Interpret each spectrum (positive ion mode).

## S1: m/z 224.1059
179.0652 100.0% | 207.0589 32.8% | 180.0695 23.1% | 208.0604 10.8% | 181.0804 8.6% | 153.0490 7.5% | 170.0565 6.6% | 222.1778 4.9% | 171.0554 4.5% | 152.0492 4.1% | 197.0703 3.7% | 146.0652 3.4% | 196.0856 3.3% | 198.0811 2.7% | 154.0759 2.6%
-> Ion formula C13H15NNaO+; adduct and structure open. This ion alone may not settle the call. Much of the strong signal is not assigned to this ion. Retention 183 s.

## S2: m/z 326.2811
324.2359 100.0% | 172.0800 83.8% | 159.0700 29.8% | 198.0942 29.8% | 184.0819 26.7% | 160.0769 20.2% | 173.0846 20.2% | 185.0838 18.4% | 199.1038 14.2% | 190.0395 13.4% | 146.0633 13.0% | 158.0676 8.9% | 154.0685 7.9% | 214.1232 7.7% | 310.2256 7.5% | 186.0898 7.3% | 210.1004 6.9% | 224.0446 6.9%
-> Tentative composition C21H37NNa+. This ion alone may not settle the call. Much of the strong signal is not assigned to this ion. Retention 300 s.

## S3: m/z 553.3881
357.1913 100.0% | 211.1332 84.0% <C12H19O3+> | 407.2740 67.1% <C22H40NaO5+> | 409.2980 41.4% <C24H41O5+> | 358.1952 14.3% | 85.0331 13.7% | 173.1463 11.7% | 327.1159 11.7% | 380.1773 11.1% | 355.1531 9.8% <C19H24NaO5+> | 385.2125 9.4% | 170.0486 8.8% | 181.1631 8.8% | 286.1743 8.8% | 467.1977 8.8% | 169.1438 8.5% | 271.9496 8.5% | 386.2573 8.5%
-> Tentative composition C33H54NaO5+. This ion alone may not settle the call. (p = 0.58). Retention 323 s.

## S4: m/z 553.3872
357.1935 100.0% | 407.2761 91.8% | 211.1344 58.0% <C12H19O3+> | 409.2905 32.3% | 408.2777 18.1% | 187.0605 15.3% <C8H11O5+> | 358.1918 13.9% | 169.0503 11.1% <C8H9O4+> | 385.2241 9.7% | 507.3745 9.4% | 391.1582 9.0% | 359.2005 8.4% | 116.9872 7.4% | 239.1690 7.3% | 353.1257 7.3% | 541.3942 7.1% | 283.2701 6.3% | 339.1917 5.5% <C20H28NaO3+>
-> Tentative composition C33H54NaO5+. This ion alone may not settle the call. (p = 0.76). Retention 331 s.

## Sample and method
Sample origin: Pseudomonas aeruginosa
Acquired on: microTOF LC
Sample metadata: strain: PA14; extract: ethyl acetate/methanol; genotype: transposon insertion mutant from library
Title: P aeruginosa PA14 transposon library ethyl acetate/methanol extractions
Keywords: proteomics
